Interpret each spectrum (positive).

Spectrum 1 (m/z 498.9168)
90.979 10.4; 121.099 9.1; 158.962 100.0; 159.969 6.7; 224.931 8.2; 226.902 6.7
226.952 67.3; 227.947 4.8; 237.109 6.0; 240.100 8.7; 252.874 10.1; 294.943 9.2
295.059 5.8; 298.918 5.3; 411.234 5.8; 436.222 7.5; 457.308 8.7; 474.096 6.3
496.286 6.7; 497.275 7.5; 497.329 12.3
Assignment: Likely inorganic or metal-containing ion. Confidence 0.80. Elutes at 559 s.

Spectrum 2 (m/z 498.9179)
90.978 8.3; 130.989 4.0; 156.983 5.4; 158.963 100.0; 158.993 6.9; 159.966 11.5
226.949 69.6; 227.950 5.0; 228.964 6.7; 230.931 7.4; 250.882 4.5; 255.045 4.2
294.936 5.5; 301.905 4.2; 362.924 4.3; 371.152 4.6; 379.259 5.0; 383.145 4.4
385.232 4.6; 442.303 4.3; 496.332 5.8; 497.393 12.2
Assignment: Likely inorganic or metal-containing ion. Confidence 0.80. Elutes at 595 s.

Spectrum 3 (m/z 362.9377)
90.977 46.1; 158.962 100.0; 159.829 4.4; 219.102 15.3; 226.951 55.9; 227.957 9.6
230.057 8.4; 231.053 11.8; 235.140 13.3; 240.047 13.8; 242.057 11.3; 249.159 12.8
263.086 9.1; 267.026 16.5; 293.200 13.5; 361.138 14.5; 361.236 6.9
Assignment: Likely inorganic or metal-containing ion. Confidence 0.80. Elutes at 611 s.

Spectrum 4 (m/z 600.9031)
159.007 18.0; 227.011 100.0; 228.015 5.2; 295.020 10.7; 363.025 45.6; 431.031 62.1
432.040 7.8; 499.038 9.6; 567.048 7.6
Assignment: Likely inorganic or metal-containing ion. This scan alone may not settle the call. Confidence 0.78. Elutes at 791 s.

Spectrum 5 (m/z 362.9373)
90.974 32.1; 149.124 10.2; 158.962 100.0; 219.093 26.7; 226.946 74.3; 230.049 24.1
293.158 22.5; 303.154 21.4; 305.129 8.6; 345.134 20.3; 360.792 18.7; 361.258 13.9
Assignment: Likely inorganic or metal-containing ion. This scan alone may not settle the call. Confidence 0.72. Elutes at 581 s.

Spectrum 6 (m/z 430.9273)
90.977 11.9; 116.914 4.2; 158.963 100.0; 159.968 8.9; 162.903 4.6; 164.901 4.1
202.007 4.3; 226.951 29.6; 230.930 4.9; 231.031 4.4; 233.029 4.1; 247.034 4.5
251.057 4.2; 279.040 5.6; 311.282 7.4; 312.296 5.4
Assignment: Likely inorganic or metal-containing ion. Confidence 0.80. Elutes at 645 s.

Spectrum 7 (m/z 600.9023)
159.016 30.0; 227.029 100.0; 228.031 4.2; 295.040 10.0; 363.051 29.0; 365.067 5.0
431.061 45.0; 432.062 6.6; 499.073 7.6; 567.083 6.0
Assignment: Likely inorganic or metal-containing ion. This scan alone may not settle the call. Confidence 0.76. Elutes at 786 s.

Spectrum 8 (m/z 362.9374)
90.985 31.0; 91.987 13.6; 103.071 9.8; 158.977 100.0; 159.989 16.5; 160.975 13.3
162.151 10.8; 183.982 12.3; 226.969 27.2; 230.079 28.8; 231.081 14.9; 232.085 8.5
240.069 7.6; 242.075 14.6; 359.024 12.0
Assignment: Likely inorganic or metal-containing ion. This scan alone may not settle the call. Confidence 0.73. Elutes at 679 s.

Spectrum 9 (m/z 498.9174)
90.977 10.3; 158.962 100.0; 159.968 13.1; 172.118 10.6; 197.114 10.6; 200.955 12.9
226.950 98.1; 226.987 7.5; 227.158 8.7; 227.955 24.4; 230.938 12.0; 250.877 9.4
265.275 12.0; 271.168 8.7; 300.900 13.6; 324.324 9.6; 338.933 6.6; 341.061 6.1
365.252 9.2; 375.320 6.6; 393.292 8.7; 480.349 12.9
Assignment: Likely inorganic or metal-containing ion. Confidence 0.80. Elutes at 561 s.

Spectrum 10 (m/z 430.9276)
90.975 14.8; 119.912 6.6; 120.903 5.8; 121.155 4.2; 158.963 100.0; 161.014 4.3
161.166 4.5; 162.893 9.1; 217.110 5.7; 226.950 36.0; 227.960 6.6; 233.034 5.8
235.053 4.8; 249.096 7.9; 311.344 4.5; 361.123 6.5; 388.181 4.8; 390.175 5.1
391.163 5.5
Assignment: Likely inorganic or metal-containing ion. Confidence 0.80. Elutes at 648 s.

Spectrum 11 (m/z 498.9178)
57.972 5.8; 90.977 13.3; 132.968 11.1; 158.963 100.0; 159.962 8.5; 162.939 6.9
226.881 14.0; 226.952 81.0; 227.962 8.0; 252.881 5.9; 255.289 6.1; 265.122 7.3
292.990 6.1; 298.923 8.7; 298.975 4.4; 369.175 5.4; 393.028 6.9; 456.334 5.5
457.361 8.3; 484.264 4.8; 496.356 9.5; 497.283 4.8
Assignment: Likely inorganic or metal-containing ion. Confidence 0.80. Elutes at 588 s.

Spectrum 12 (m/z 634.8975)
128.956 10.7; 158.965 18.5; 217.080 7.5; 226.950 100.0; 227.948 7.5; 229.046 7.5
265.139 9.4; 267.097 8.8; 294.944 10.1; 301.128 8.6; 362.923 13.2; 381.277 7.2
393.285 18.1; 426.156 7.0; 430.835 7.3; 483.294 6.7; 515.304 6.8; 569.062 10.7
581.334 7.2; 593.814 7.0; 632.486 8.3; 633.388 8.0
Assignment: Likely inorganic or metal-containing ion. This scan alone may not settle the call. Confidence 0.73. Elutes at 552 s.

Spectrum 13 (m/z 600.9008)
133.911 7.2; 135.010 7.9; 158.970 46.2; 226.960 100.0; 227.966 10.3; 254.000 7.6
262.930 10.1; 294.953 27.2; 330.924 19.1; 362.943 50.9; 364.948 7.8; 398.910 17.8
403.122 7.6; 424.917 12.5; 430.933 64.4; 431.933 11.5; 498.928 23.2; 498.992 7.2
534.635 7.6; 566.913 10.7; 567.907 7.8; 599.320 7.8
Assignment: Likely inorganic or metal-containing ion. This scan alone may not settle the call. Confidence 0.75. Elutes at 793 s.

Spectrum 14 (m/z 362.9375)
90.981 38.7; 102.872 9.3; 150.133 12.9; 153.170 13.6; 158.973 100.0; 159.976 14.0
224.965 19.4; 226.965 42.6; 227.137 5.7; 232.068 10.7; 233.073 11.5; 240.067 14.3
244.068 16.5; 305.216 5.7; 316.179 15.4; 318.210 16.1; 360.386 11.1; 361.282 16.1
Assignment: Likely inorganic or metal-containing ion. This scan alone may not settle the call. Confidence 0.68. Elutes at 677 s.

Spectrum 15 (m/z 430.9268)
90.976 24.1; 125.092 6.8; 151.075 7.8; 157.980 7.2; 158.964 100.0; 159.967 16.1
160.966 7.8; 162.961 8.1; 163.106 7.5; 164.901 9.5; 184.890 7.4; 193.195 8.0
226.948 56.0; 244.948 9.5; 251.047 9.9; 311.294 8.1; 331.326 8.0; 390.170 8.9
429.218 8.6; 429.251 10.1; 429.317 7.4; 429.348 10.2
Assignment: Likely inorganic or metal-containing ion. This scan alone may not settle the call. Confidence 0.72. Elutes at 611 s.

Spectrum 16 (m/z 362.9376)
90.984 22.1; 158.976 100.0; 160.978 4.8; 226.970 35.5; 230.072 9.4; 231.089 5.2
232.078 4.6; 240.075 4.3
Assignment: Likely inorganic or metal-containing ion. This scan alone may not settle the call. Confidence 0.72. Elutes at 788 s.

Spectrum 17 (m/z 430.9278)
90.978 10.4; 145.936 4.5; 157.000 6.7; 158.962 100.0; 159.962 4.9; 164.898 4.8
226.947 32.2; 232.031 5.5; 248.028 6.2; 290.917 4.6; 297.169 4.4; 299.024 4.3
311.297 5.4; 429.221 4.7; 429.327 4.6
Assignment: Likely inorganic or metal-containing ion. Confidence 0.80. Elutes at 580 s.

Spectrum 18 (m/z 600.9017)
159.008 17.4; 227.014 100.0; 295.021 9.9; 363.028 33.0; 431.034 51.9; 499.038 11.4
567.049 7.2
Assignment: Likely inorganic or metal-containing ion. This scan alone may not settle the call. Confidence 0.75. Elutes at 790 s.

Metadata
Study organism: Scleractinia
MS platform: maXis
Study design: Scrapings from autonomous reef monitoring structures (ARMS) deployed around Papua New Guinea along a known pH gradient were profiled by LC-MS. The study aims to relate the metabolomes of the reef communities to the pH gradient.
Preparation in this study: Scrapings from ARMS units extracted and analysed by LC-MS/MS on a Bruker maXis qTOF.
Method: maXis qTOF LC-MS
Setting: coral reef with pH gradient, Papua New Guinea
Material: ARMS unit scrapings
Project: Papua New Guinea pH gradient ARMS
